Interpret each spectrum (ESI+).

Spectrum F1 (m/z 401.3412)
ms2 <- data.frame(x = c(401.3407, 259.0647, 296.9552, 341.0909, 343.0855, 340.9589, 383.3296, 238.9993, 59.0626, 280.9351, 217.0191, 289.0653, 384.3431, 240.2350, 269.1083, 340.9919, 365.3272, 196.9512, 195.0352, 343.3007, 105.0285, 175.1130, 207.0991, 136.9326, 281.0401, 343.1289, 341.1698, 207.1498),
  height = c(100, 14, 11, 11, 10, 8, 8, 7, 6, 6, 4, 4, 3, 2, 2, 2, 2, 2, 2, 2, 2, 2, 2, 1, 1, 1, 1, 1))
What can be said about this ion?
Best ion formula, uncertain: C27H45O2+. Eluted at 791 s.

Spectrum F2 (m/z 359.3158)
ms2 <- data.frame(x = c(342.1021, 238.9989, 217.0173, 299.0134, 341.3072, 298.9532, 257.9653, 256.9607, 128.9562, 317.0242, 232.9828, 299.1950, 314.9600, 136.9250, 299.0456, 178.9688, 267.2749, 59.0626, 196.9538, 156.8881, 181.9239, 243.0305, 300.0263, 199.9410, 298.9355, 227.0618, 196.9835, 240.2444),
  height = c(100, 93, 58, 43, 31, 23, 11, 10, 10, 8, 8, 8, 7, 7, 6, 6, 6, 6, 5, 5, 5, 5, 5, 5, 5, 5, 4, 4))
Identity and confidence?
Ion formula C21H43O4+; adduct and structure open. Eluted at 852 s.

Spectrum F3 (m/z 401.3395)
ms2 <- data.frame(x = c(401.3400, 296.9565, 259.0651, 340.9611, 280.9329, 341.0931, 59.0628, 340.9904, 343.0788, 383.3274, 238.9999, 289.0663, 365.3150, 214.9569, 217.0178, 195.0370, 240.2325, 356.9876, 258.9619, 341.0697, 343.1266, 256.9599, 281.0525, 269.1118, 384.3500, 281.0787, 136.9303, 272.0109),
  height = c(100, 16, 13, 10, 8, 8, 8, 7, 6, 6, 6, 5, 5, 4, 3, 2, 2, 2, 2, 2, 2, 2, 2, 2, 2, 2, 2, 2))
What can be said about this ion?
Best ion formula, uncertain: C27H45O2+. Eluted at 929 s.

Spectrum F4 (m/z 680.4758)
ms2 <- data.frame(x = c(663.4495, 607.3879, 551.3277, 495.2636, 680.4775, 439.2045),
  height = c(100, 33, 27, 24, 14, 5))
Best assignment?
Formula candidates: C44H62N3O3+ (90% of fragment height). Eluted at 995 s.

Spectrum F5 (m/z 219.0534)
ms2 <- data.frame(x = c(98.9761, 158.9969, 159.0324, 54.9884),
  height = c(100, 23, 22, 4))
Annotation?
Reads as metal adduct ion. Confidence 0.60. Eluted at 1050 s.

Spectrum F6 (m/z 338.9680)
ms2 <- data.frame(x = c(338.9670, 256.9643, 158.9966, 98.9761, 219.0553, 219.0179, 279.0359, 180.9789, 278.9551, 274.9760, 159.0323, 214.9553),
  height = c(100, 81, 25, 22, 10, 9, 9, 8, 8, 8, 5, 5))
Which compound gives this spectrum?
Reads as inorganic or metal-containing ion. Confidence 0.80. Eluted at 1065 s.

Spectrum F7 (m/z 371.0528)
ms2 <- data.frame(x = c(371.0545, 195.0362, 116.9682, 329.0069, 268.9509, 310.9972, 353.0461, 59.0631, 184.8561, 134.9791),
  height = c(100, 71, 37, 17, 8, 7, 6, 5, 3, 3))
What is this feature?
Reads as metal adduct ion. Confidence 0.78. Eluted at 1076 s.

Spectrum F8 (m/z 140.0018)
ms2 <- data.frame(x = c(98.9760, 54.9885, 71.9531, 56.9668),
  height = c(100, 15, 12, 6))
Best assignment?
Reads as inorganic or metal-containing ion. Confidence 0.80. Eluted at 1080 s.

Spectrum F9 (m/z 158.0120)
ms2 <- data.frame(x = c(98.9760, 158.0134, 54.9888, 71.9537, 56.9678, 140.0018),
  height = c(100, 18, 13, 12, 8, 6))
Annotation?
Reads as inorganic or metal-containing ion. Confidence 0.80. Eluted at 1082 s.

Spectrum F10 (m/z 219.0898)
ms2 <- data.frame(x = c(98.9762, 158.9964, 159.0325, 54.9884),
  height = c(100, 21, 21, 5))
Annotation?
Reads as metal adduct ion. Confidence 0.71. Eluted at 1088 s.

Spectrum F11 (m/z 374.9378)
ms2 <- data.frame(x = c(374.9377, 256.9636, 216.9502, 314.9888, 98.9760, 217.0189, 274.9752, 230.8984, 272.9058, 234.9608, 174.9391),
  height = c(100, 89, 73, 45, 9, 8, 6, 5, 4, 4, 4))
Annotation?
Reads as inorganic or metal-containing ion. Confidence 0.80. Eluted at 1091 s.

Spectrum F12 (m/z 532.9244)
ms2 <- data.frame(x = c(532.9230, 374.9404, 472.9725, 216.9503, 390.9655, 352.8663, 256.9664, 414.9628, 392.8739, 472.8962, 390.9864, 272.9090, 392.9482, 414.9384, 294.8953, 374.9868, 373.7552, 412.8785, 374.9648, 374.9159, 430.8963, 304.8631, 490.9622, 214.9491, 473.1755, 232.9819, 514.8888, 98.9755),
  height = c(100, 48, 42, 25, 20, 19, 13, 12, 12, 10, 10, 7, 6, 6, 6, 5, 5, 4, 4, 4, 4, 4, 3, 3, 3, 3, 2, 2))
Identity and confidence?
Reads as inorganic or metal-containing ion. A better scan would help confirm this. Confidence 0.72. Eluted at 1092 s.

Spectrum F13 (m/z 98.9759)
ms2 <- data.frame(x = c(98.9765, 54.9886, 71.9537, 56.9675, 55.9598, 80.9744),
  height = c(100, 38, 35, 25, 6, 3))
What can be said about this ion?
Reads as inorganic or metal-containing ion. Confidence 0.80. Eluted at 1093 s.

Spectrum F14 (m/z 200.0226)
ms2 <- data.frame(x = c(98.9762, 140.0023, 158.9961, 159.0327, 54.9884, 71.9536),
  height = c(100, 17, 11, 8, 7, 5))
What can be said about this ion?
Reads as calcium adduct ion (CaC6H10NO4+). Confidence 0.80. Eluted at 1096 s.

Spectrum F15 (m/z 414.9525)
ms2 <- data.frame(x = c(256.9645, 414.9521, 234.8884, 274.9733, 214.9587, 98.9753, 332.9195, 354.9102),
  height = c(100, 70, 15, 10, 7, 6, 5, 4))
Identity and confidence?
Reads as inorganic or metal-containing ion. Confidence 0.80. Eluted at 1096 s.

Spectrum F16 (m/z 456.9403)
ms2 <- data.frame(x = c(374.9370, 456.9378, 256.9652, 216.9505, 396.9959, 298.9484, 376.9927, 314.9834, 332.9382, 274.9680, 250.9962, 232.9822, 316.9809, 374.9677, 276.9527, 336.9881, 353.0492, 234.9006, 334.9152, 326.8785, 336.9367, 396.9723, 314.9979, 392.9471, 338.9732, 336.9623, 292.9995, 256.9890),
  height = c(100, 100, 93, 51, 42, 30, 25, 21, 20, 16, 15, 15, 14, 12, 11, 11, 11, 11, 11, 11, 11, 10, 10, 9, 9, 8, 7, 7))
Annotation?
Reads as inorganic or metal-containing ion. Confidence 0.80. Eluted at 1097 s.

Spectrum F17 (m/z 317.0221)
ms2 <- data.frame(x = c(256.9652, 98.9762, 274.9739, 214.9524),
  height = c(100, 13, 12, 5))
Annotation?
Reads as inorganic or metal-containing ion. Confidence 0.80. Eluted at 1098 s.

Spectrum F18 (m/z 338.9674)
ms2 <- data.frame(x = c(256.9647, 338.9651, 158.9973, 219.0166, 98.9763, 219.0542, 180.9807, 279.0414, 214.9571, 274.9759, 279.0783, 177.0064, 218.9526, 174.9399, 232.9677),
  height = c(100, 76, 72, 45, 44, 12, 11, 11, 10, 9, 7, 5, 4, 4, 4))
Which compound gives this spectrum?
Reads as inorganic or metal-containing ion. Confidence 0.80. Eluted at 1099 s.

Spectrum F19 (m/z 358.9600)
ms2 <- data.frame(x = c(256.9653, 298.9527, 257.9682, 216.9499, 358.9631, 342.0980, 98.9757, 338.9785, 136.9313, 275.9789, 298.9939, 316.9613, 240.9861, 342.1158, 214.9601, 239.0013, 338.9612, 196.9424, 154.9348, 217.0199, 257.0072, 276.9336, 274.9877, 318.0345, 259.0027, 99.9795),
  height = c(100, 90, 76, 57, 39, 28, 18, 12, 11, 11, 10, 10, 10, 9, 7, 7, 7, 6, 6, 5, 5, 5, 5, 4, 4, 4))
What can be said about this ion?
Reads as inorganic or metal-containing ion. Confidence 0.80. Eluted at 1099 s.

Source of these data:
Organism or sample type: Homo sapiens
Clinical group: treatment-resistant depression
Method: QTOF positive mode
Time: baseline before first ECT
Material: blood plasma
Treatment: electroconvulsive therapy
Dataset: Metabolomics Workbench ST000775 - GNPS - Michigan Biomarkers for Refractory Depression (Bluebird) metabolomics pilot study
